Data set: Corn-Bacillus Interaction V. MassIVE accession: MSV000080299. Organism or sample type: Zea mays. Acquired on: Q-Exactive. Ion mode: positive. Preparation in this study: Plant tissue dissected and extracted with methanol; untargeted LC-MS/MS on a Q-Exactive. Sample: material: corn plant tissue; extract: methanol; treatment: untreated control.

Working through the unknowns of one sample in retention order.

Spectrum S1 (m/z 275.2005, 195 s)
91.054 (283) "C7H7+"; 105.070 (478) "C8H9+"; 119.086 (513) "C9H11+"; 131.086 (214) "C10H11+"; 133.101 (469) "C10H13+"; 145.102 (219) "C11H13+"; 147.117 (289) "C11H15+"; 176.144 (827); 257.129 (318); 275.201 (999) "precursor"
Interpretation: Ion formula C18H27O2+; adduct and structure open.

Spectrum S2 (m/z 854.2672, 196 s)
81.034 (134) "C5H5O+"; 97.029 (94); 99.045 (60) "C5H7O2+"; 109.029 (999) "C6H5O2+"; 127.039 (629) "C6H7O3+"; 169.050 (170) "C8H9O4+"; 187.063 (105) "C11H9NO2+•"; 229.071 (162) "C10H13O6+"; 323.093 (165) "C19H15O5+"; 340.102 (92) "C15H18NO8+"
Interpretation: Ion formula probably C38H48NO21+.

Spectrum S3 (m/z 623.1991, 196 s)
85.029 (191) "C4H5O2+"; 313.070 (715) "C17H13O6+"; 329.065 (668) "C17H13O7+"; 343.082 (223) "C18H15O7+"; 353.109 (363) "C13H21O11+"; 381.097 (542) "C21H17O7+"; 409.092 (999); 410.095 (304); 427.103 (634) "C22H19O9+"; 445.113 (337) "C22H21O10+"
Interpretation: Likely formula C29H34O15 ([M+H]+, ion C29H35O15+). Class: Flavonoids.

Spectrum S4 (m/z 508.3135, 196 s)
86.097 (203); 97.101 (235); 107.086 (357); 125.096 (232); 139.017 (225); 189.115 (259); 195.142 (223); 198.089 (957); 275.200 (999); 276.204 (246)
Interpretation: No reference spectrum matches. Formula: undetermined. Low-mass fragments fit 125.096 C8H13O+, 107.086 C8H11+, 97.101 C7H13+.

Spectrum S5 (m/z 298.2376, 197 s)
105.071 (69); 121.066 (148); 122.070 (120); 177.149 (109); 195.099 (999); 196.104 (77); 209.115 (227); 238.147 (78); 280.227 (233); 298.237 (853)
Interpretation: Ion formula C17H32NO3+; adduct and structure open.

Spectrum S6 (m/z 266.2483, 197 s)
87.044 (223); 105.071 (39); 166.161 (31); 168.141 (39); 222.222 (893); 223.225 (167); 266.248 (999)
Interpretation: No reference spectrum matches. Tentative formulas, best first: C17H32NO+ (38% of fragment height).

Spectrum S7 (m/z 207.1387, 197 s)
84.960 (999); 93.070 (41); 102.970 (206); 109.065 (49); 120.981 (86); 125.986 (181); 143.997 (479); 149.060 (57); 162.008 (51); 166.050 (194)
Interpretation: Ion formula probably C13H19O2+. Another ion of the same compound would help confirm this. Some main peaks are unassigned, so the spectrum may be mixed.

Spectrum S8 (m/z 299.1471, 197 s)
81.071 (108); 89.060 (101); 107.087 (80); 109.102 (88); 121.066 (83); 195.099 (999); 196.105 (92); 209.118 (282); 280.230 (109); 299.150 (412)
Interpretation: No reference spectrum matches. Tentative formulas, best first: C13H24NaO6+ (58% of fragment height). Low-mass fragments fit 121.066 C8H9O+, 89.060 C4H9O2+, 81.071 C6H9+.

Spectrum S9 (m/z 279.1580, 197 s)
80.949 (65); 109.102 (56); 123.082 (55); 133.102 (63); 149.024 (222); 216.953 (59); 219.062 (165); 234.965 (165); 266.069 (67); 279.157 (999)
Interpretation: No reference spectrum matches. Formula: undetermined.

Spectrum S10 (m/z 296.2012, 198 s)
84.960 (74); 121.065 (679) "C8H9O+"; 122.070 (75); 176.144 (593) "C12H18N+"; 177.147 (105); 204.933 (100); 232.928 (432); 250.144 (68); 250.939 (280); 296.200 (999) "precursor"
Interpretation: Ion formula probably C20H26NO+.

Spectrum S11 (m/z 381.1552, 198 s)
79.054 (464) "C6H7+"; 81.071 (247) "C6H9+"; 91.054 (329) "C7H7+"; 93.070 (999) "C7H9+"; 105.070 (285) "C8H9+"; 147.117 (886) "C11H15+"; 166.086 (204); 171.117 (790) "C13H15+"; 189.128 (277) "C13H17O+"; 207.138 (994) "C13H19O2+"
Interpretation: Ion formula probably C19H25O8+.

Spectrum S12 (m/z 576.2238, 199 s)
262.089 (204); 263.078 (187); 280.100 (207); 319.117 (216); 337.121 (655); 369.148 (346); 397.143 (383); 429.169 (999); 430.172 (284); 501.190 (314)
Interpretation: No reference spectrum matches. Formula: undetermined. Neutral losses: C2H5NO2 to 501.190.

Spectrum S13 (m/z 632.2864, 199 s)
76.022 (158) "C2H6NS+"; 162.022 (268) "C5H8NO3S+"; 179.049 (272); 233.059 (153); 321.152 (155) "C18H25O3S+"; 357.149 (153); 364.195 (343) "C20H30NO3S+"; 467.222 (355); 485.232 (999) "C23H37N2O7S+"; 486.234 (302)
Interpretation: Likely formula C28H45N3O11S ([M+H]+, ion C28H46N3O11S+). Class: Carboxylic acids and derivatives. This scan alone may not settle the call.

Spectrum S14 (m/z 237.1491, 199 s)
109.065 (41) "C7H9O+"; 121.065 (59) "C8H9O+"; 137.060 (47) "C8H9O2+"; 159.117 (232) "C12H15+"; 163.076 (74) "C10H11O2+"; 167.034 (97); 177.127 (76) "C12H17O+"; 181.086 (131) "C10H13O3+"; 219.138 (63) "C14H19O2+"; 237.149 (999) "precursor"
Interpretation: Likely formula C14H20O3 ([M+H]+, ion C14H21O3+).

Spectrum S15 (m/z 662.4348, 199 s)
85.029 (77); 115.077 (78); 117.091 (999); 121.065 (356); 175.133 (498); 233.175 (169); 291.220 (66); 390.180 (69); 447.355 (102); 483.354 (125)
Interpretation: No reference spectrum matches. Formula: undetermined. Low-mass fragments fit 121.065 C8H9O+, 117.091 C6H13O2+.

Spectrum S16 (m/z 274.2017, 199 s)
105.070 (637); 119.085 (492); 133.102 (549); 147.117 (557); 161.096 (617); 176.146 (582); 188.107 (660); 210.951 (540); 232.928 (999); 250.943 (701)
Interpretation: Ion formula probably C14H28NO4+. This scan alone may not settle the call. Some main peaks are unassigned, so the spectrum may be mixed.

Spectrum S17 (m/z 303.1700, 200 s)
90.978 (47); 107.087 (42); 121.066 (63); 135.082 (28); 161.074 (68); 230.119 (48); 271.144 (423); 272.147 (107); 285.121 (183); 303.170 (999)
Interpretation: Ion formula probably C17H23N2O3+. This scan alone may not settle the call.

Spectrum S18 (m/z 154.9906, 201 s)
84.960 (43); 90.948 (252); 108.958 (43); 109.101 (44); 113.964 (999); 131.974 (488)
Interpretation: Likely inorganic or metal-containing ion.

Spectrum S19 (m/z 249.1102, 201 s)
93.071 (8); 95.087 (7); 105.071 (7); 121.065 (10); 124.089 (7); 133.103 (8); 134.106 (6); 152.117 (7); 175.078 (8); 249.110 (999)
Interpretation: Ion formula probably C12H18NaO4+. This scan alone may not settle the call.

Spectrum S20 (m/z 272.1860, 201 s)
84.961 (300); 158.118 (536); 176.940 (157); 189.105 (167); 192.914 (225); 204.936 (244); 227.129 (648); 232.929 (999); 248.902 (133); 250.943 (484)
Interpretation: Ion formula probably C14H26NO4+. Some main peaks are unassigned, so the spectrum may be mixed.

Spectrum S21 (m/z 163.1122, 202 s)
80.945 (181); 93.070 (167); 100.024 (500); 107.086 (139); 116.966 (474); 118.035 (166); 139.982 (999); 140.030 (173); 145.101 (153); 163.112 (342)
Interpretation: Ion formula C11H15O+; adduct and structure open. Some main peaks are unassigned, so the spectrum may be mixed.

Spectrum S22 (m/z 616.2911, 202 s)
81.070 (110) "C6H9+"; 231.043 (115); 268.087 (129) "C18H10N3+"; 280.136 (192) "C15H22NO2S+"; 291.195 (278) "C18H27O3+"; 298.147 (268) "C15H24NO3S+"; 382.156 (120) "C18H26N2O5S+•"; 451.226 (999) "C23H35N2O5S+"; 452.230 (302); 469.237 (293) "C23H37N2O6S+"
Interpretation: Ion formula probably C28H46N3O10S+. Another ion of the same compound would help confirm this.

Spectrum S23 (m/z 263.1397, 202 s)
81.070 (60) "C6H9+"; 121.066 (57); 133.101 (57) "C10H13+"; 135.119 (38); 138.055 (54) "C7H8NO2+"; 149.133 (46) "C11H17+"; 166.050 (240) "C8H8NO3+"; 193.062 (44) "C9H9N2O3+"; 215.128 (38); 263.139 (999) "precursor"
Interpretation: Likely formula C14H18N2O3 ([M+H]+, ion C14H19N2O3+).
Chance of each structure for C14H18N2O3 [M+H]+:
- Methohexital, C=CCC1(C(C)C#CCC)C(=O)NC(=O)N(C)C1=O, p=0.49
- other, p=0.51

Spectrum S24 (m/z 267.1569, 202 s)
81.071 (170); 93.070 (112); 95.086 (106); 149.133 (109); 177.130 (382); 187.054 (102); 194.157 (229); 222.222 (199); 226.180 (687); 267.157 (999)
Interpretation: Ion formula probably C13H24NaO4+.

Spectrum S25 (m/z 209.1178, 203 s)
81.070 (479) "C6H9+"; 84.960 (999); 93.070 (450) "C7H9+"; 95.086 (492) "C7H11+"; 102.970 (208); 107.086 (298) "C8H11+"; 135.117 (469) "C10H15+"; 143.997 (325); 145.101 (255) "C11H13+"; 163.112 (304) "C11H15O+"
Interpretation: Ion formula C12H17O3+; adduct and structure open.

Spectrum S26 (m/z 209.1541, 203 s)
79.054 (393) "C6H7+"; 81.070 (800) "C6H9+"; 84.960 (999); 93.070 (782) "C7H9+"; 95.086 (869) "C7H11+"; 107.086 (501) "C8H11+"; 135.117 (833) "C10H15+"; 145.101 (383) "C11H13+"; 149.133 (301) "C11H17+"; 163.112 (523) "C11H15O+"
Interpretation: Ion formula C13H21O2+; adduct and structure open.

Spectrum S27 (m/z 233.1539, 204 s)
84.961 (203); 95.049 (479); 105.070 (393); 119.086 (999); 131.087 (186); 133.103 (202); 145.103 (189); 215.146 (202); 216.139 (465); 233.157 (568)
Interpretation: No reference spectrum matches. Formula: undetermined. Low-mass fragments fit 119.086 C9H11+, 105.070 C8H9+, 95.049 C6H7O+.

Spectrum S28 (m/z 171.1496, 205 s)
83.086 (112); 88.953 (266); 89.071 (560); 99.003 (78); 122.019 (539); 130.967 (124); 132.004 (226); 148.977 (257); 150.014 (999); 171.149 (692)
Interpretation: Ion formula probably C9H19N2O+. The call may need more than this one scan. Some main peaks are unassigned, so the spectrum may be mixed.

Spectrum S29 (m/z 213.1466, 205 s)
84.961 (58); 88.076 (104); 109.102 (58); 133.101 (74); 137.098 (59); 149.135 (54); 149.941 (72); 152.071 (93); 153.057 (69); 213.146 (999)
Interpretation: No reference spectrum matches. Formula: undetermined.

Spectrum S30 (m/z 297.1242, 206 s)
105.070 (999) "C8H9+"; 106.073 (108); 121.065 (314) "C8H9O+"; 132.081 (96) "C9H10N+"; 166.050 (104) "C8H8NO3+"; 176.144 (276); 195.099 (206); 232.928 (209); 250.939 (129); 297.123 (671) "precursor"
Interpretation: Ion formula probably C17H17N2O3+.
Chance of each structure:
- CCc1cc(=O)oc2nc(CCc3ccccc3)[nH]c(=O)c12 as [M+H]+, p=0.05
- COc1cc2c(cc1O)N=CC1CC3C=CC=CC3N1C2=O as [M+H]+, p=0.04
- O=C(O)C1=CC(=CC=NCCc2ccccc2)CC(C(=O)O)N1 as [M+H-H2O]+, p=0.04
- other, p=0.87

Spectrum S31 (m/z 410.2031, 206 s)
81.034 (185) "C5H5O+"; 85.029 (792) "C4H5O2+"; 87.008 (229) "C3H3O3+"; 97.029 (490) "C5H5O2+"; 105.018 (524) "C3H5O4+"; 109.030 (323); 127.039 (999) "C6H7O3+"; 145.050 (432) "C6H9O4+"; 159.029 (274) "C6H7O5+"; 195.113 (394)
Interpretation: Likely formula C17H28O10 ([M+NH4]+, ion C17H32NO10+).
Chance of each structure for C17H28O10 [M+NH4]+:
- CCCCCCCC(=O)OC1OC(COC(=O)CC(=O)O)C(O)C(O)C1O (in silico), p=0.19
- other, p=0.81

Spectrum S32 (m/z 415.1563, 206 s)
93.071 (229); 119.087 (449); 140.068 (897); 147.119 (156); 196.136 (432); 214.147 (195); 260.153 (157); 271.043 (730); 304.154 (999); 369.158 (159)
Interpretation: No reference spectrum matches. Formula: undetermined. Low-mass fragments fit 93.071 C7H9+.

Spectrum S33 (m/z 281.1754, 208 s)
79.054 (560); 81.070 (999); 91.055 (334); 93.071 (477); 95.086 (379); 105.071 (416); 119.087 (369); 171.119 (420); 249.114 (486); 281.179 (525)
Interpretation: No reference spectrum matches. Formula: undetermined. Low-mass fragments fit 105.071 C8H9+, 95.086 C7H11+, 91.055 C7H7+, 81.070 C6H9+, 79.054 C6H7+. Often a marker: 91.055 (benzyl or tropylium); isomers are possible.

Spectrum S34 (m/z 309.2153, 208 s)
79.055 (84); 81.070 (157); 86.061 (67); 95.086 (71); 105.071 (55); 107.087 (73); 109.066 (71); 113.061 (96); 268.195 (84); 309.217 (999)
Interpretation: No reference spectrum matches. Formula: undetermined. Low-mass fragments fit 105.071 C8H9+, 95.086 C7H11+, 86.061 C4H8NO+, 81.070 C6H9+.
